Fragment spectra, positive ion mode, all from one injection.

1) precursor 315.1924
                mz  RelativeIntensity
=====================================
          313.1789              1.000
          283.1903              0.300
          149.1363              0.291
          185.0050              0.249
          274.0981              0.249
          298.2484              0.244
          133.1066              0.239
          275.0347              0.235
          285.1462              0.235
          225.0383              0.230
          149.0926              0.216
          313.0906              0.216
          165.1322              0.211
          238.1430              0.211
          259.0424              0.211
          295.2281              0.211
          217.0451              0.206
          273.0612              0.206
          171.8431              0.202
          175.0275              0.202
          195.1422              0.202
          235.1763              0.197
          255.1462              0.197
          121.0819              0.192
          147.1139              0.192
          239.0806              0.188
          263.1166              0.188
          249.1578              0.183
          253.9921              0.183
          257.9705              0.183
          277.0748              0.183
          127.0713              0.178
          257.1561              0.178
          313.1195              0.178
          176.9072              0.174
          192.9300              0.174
Best ion formula, uncertain: C18H28NaO3+. This ion alone may not settle the call. It comes off at 3.6 min.

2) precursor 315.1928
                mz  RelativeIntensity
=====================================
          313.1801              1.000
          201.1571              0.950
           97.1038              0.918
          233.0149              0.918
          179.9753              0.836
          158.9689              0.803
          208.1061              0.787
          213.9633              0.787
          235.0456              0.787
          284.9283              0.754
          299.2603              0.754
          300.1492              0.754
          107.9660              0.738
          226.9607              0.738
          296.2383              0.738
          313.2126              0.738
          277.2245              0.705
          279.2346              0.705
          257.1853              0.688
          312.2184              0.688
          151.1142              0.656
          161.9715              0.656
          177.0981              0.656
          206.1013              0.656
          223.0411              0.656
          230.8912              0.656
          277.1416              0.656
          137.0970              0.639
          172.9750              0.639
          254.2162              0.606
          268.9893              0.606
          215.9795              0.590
Best ion formula, uncertain: C18H28NaO3+. This ion alone may not settle the call. It comes off at 5.0 min.

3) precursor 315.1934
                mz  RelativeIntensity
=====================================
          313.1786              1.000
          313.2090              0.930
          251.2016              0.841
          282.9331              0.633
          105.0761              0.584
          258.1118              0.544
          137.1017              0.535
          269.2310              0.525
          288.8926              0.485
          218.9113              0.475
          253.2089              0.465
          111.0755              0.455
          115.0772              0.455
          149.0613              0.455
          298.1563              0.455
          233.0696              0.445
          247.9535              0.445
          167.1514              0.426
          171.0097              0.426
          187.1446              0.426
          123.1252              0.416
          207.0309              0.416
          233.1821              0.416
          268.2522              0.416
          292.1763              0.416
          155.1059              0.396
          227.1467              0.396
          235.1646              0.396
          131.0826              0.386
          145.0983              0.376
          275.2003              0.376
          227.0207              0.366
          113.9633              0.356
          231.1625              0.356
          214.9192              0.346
Best ion formula, uncertain: C20H27O3+. This scan alone may not settle the call. It comes off at 5.6 min.

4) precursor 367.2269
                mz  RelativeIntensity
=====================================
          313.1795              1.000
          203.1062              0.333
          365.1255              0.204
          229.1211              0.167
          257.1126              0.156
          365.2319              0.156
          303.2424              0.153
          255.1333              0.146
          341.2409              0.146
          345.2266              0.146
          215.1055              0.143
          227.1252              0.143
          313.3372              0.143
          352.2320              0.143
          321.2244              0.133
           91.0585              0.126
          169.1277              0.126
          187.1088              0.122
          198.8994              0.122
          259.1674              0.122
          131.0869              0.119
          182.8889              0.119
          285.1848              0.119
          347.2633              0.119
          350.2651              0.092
Best ion formula, uncertain: C24H31O3+. It comes off at 7.9 min.

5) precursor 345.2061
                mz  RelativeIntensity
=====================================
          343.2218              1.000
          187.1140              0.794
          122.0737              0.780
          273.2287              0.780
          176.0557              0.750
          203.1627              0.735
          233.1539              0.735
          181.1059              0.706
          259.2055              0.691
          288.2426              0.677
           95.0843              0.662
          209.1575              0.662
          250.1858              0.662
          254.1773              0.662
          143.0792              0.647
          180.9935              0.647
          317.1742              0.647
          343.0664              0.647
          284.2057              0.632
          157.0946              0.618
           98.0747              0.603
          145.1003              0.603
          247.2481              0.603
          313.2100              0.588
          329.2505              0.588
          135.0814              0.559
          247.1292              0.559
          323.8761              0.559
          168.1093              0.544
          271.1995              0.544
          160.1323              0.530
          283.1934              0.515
Best ion formula, uncertain: C21H29O4+. It comes off at 8.0 min.

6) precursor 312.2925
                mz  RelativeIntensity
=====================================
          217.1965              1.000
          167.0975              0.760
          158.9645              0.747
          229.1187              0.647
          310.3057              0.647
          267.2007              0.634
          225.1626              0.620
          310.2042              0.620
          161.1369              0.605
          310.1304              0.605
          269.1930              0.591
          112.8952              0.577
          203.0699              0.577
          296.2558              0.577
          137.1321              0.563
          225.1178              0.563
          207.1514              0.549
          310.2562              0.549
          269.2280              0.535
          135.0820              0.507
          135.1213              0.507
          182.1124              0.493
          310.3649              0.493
Best ion formula, uncertain: C19H38NO2+. This scan alone may not settle the call. It comes off at 9.5 min.

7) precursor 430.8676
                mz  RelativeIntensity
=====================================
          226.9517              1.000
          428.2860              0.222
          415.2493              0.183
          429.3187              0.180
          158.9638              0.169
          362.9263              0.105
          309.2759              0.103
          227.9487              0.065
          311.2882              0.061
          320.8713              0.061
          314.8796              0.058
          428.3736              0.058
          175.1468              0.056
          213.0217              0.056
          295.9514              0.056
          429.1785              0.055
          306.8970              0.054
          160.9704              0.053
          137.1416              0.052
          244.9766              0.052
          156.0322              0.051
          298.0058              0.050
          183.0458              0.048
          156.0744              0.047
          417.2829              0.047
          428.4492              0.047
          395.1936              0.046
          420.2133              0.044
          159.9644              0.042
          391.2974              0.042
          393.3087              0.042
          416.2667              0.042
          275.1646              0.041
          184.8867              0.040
Likely inorganic or metal-containing ion. This scan alone may not settle the call. Confidence 0.75. It comes off at 10.3 min.

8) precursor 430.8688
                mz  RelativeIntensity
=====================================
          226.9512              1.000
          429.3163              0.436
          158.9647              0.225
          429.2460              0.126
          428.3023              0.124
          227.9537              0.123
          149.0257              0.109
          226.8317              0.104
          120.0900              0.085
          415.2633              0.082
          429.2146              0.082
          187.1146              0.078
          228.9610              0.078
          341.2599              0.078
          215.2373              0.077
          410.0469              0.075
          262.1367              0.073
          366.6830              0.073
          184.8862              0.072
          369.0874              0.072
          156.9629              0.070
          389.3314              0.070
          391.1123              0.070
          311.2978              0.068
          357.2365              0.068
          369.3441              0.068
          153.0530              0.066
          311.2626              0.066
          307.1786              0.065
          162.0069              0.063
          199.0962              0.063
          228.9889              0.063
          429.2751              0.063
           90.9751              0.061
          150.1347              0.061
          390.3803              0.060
Likely inorganic or metal-containing ion. This scan alone may not settle the call. Confidence 0.75. It comes off at 11.1 min.

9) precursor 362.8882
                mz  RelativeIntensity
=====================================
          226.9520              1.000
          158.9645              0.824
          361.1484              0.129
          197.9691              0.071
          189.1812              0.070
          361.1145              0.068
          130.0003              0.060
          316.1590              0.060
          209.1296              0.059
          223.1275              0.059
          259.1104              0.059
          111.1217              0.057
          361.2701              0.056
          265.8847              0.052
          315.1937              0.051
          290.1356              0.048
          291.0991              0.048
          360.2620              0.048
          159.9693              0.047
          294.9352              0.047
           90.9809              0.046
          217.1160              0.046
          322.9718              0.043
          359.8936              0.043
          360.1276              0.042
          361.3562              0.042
Likely inorganic or metal-containing ion. Confidence 0.80. It comes off at 11.3 min.

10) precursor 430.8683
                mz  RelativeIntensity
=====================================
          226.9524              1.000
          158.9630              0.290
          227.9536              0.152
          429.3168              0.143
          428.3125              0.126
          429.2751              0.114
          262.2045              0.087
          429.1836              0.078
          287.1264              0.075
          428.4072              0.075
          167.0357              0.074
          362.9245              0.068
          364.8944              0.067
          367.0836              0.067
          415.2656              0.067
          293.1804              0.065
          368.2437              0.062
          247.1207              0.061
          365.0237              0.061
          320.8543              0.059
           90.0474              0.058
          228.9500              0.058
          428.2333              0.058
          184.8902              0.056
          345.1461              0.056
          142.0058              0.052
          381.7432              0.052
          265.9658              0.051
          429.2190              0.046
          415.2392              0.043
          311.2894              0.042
Likely inorganic or metal-containing ion. This scan alone may not settle the call. Confidence 0.73. It comes off at 11.6 min.

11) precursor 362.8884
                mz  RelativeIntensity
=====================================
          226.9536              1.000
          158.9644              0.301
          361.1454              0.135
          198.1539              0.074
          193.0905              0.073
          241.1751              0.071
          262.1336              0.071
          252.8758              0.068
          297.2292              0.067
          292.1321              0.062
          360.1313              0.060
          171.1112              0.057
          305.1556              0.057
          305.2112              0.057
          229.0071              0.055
Likely inorganic or metal-containing ion. This scan alone may not settle the call. Confidence 0.78. It comes off at 11.8 min.

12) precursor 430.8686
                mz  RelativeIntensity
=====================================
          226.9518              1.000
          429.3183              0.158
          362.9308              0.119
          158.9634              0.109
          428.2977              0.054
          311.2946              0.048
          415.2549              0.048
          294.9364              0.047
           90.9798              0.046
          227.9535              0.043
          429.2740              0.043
Likely inorganic or metal-containing ion. Confidence 0.80. It comes off at 12.1 min.

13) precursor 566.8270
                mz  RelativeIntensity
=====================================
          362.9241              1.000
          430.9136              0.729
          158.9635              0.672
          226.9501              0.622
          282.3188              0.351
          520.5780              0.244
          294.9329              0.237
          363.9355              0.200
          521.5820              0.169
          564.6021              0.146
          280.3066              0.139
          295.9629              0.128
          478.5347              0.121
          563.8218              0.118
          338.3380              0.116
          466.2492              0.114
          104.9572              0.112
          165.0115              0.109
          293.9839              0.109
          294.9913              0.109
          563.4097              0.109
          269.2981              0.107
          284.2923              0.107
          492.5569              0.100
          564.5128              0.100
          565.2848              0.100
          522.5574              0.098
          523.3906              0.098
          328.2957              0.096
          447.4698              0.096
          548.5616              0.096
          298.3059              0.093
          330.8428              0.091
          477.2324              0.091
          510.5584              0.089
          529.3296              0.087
Likely inorganic or metal-containing ion. This scan alone may not settle the call. Confidence 0.55. It comes off at 12.1 min.

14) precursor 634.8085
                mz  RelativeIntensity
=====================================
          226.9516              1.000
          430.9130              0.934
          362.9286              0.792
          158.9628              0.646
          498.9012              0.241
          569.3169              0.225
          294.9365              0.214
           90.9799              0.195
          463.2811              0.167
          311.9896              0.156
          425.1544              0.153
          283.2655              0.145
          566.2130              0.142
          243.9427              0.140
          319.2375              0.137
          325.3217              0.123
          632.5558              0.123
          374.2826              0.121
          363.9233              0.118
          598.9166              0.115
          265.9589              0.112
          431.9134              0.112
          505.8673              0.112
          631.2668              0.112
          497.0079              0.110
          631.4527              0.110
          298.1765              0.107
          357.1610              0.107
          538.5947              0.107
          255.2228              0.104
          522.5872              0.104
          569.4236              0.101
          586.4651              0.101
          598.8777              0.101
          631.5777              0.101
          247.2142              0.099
Likely inorganic or metal-containing ion. This scan alone may not settle the call. Confidence 0.74. It comes off at 12.4 min.

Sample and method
Source: Cyanobacteria
Acquired on: maXis
Preparation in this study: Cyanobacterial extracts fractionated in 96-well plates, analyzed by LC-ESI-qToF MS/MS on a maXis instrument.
Method: LC-ESI-qToF MS/MS, maXis
Project: Cyanobacteria
MassIVE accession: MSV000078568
